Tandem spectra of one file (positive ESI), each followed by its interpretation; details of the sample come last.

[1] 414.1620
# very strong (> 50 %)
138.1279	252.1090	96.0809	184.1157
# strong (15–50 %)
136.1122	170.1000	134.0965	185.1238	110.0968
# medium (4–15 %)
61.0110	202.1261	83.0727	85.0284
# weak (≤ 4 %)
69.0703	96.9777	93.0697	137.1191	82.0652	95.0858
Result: Likely formula C16H31NO7S2 ([M+H]+, ion C16H32NO7S2+). Likely class: Organooxygen compounds. Estimated probability 0.76. Elutes at 6.6 min. Energy setting: 30.
Possible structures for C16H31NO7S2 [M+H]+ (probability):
- CS(=O)CCCCCCCCC(=NO)SC1OC(CO)C(O)C(O)C1O (15%)
- other (85%)
Peak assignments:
- 61.0110 C2H5S+
- 85.0284 C4H5O2+
- 96.0809 C6H10N+
- 110.0968 C7H12N+
- 134.0965 C9H12N+
- 136.1122 C9H14N+
- 138.1279 C9H16N+
- 170.1000 C9H16NS+
- 184.1157 C10H18NS+
- 202.1261 C10H20NOS+
- 252.1090 C10H22NO2S2+

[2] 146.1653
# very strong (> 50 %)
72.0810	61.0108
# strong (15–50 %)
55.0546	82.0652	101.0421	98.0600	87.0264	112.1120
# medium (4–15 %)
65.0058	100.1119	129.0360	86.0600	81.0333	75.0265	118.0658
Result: Likely spermidine, NCCCCNCCCN or a close isomer (C7H19N3, [M+H]+). The spectrum may be mixed. Elutes at 6.5 min. Energy setting: 30.

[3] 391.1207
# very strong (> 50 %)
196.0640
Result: Likely MES, O=S(=O)(O)CCN1CCOCC1 (C6H13NO4S, [2M+H]+). Another ion of the same compound would help confirm this. Estimated probability 0.88. Elutes at 6.5 min. Energy setting: 30.
Peak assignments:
- 196.0640 C6H14NO4S+

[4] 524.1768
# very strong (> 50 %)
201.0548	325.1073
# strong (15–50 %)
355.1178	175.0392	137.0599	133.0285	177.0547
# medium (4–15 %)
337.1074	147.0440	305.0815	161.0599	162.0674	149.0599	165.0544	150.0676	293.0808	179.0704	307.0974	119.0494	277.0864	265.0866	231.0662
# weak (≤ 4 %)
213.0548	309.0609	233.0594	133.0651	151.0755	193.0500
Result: Tentatively Feruloylmalate(4-O-8)Coniferyl alcohol-2, COc1cc(C(O)C(CO)Oc2ccc(C=CC(=O)OC(CC(=O)O)C(=O)O)cc2OC)ccc1O (C24H26O12, [M+NH4]+). Estimated probability 0.61. Elutes at 6.6 min. Energy setting: 30.
Possible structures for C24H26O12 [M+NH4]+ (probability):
- Feruloylmalate(4-O-8)Coniferyl alcohol-2, COc1cc(C(O)C(CO)Oc2ccc(C=CC(=O)OC(CC(=O)O)C(=O)O)cc2OC)ccc1O (61%)
- other (39%)
Peak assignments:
- 119.0494 C8H7O+
- 133.0285 C8H5O2+
- 137.0599 C8H9O2+
- 147.0440 C9H7O2+
- 149.0599 C9H9O2+
- 161.0599 C10H9O2+
- 162.0674 C10H10O2+•
- 165.0544 C9H9O3+
- 175.0392 C10H7O3+
- 177.0547 C10H9O3+
- 179.0704 C10H11O3+
- 201.0548 C12H9O3+
- 231.0662 C13H11O4+
- 265.0866 C17H13O3+
- 277.0864 C18H13O3+
- 325.1073 C19H17O5+
- 355.1178 C20H19O6+

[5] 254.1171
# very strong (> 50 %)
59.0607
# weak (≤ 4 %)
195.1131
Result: Ion formula probably C8H20N3O4S+. Estimated probability 0.81. Elutes at 6.5 min. Energy setting: 30.
Peak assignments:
- 59.0607 C2H7N2+

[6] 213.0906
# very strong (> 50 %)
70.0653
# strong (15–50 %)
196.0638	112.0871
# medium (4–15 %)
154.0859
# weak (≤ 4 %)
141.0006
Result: Composition C6H17N2O4S+; not identified further. This scan alone may not settle the call. Estimated probability 0.94. Elutes at 6.5 min. Energy setting: 30.
Possible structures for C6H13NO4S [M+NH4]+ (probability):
- MES, O=S(=O)(O)CCN1CCOCC1 (29%)
- other (71%)
Peak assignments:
- 70.0653 C4H8N+
- 196.0638 C6H14NO4S+

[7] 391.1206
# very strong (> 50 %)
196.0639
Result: Likely MES, O=S(=O)(O)CCN1CCOCC1 (C6H13NO4S, [2M+H]+). Another ion of the same compound would help confirm this. Estimated probability 0.88. Elutes at 6.4 min. Energy setting: 30.
Peak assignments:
- 196.0639 C6H14NO4S+

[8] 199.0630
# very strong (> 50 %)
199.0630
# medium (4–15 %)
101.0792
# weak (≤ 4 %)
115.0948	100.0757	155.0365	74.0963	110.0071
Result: Composition C6H13FNO3S+; not identified further. What was isolated is the M+1 isotope of that ion. Elutes at 6.4 min. Energy setting: 30.

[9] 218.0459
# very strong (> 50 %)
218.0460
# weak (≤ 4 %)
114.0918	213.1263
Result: Likely MES, O=S(=O)(O)CCN1CCOCC1 or a close isomer (C6H13NO4S, [M+Na]+). This scan alone may not settle the call. Estimated probability 0.73. Elutes at 6.5 min. Energy setting: 30.
Possible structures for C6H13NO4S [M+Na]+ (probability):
- MES, O=S(=O)(O)CCN1CCOCC1 (16%)
- other (84%)
Peak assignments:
- 114.0918 C6H12NO+
- 218.0460 C6H13NNaO4S+ (precursor)

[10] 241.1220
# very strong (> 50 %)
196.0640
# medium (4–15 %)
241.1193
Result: Composition C8H21N2O4S+; not identified further. This scan alone may not settle the call. Estimated probability 0.92. Elutes at 6.6 min. Energy setting: 30.
Peak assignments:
- 196.0640 C6H14NO4S+
- 241.1193 C8H21N2O4S+ (precursor)

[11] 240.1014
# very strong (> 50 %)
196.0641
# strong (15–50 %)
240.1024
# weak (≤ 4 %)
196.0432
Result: Tentative formulas, best first: C7H18N3O4S+ (63% of fragment height). If right, neutral C7H17N3O4S, [M+H]+. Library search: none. Elutes at 6.4 min. Energy setting: 30.

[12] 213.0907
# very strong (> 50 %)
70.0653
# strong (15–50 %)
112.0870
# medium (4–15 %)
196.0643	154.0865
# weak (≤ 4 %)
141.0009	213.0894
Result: Ion formula probably C6H17N2O4S+. This scan alone may not settle the call. Estimated probability 0.83. Elutes at 6.6 min. Energy setting: 30.
Possible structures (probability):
- MES, O=S(=O)(O)CCN1CCOCC1 as [M+NH4]+ (26%)
- NCCC(O)CNCCS(=O)(=O)O as [M+H]+ (in silico) (3%)
- NCCCNCC(O)CS(=O)(=O)O as [M+H]+ (in silico) (3%)
- other (68%)
Peak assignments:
- 70.0653 C4H8N+
- 196.0643 C6H14NO4S+
- 213.0894 C6H17N2O4S+ (precursor)

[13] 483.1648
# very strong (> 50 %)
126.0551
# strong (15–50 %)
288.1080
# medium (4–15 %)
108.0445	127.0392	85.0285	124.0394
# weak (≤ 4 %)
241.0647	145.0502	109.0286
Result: Fragments with one fitting formula: 127.0392 C6H7O3+, 126.0551 C6H8NO2+, 108.0445 C6H6NO+, 85.0285 C4H5O2+. Tentative formulas, best first: C18H31N2O11S+ (89% of fragment height). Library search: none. Elutes at 6.4 min. Energy setting: 30.

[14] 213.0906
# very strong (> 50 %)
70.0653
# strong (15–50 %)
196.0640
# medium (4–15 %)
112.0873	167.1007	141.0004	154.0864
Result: Composition C6H17N2O4S+; not identified further. This scan alone may not settle the call. Estimated probability 0.94. Elutes at 6.5 min. Energy setting: 30.
Possible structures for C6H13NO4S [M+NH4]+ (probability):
- MES, O=S(=O)(O)CCN1CCOCC1 (29%)
- other (71%)
Peak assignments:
- 70.0653 C4H8N+
- 196.0640 C6H14NO4S+

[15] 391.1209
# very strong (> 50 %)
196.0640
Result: Likely MES, O=S(=O)(O)CCN1CCOCC1 (C6H13NO4S, [2M+H]+). Another ion of the same compound would help confirm this. Estimated probability 0.87. Elutes at 6.5 min. Energy setting: 30.
Peak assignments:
- 196.0640 C6H14NO4S+

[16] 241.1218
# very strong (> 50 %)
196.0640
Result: Composition C8H21N2O4S+; not identified further. This scan alone may not settle the call. Estimated probability 0.92. Elutes at 6.4 min. Energy setting: 30.
Peak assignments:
- 196.0640 C6H14NO4S+

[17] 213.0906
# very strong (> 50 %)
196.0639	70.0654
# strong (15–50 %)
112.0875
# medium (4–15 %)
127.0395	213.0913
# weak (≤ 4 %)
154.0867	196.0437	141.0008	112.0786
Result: Composition C6H17N2O4S+; not identified further. This scan alone may not settle the call. Estimated probability 0.94. Elutes at 6.4 min. Energy setting: 30.
Possible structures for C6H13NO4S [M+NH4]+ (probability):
- MES, O=S(=O)(O)CCN1CCOCC1 (29%)
- other (71%)
Peak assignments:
- 70.0654 C4H8N+
- 196.0639 C6H14NO4S+
- 213.0913 C6H17N2O4S+ (precursor)

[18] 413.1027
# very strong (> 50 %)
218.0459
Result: [2M+Na]+ of C6H13NO4S; a weak lead is MES, O=S(=O)(O)CCN1CCOCC1 or something close to it. Another ion of the same compound would help confirm this. Estimated probability 0.62. Elutes at 6.5 min. Energy setting: 30.

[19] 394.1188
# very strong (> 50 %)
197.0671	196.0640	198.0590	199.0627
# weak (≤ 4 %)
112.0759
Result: Formula: undetermined. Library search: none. Elutes at 6.4 min. Energy setting: 30.

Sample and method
Organism: Arabidopsis thaliana
Acquired on: Thermo Q Exactive HF hybrid Orbitrap
Run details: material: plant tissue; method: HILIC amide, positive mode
Data set: Arabidopsis Nit1 knockout metabolomics
Repository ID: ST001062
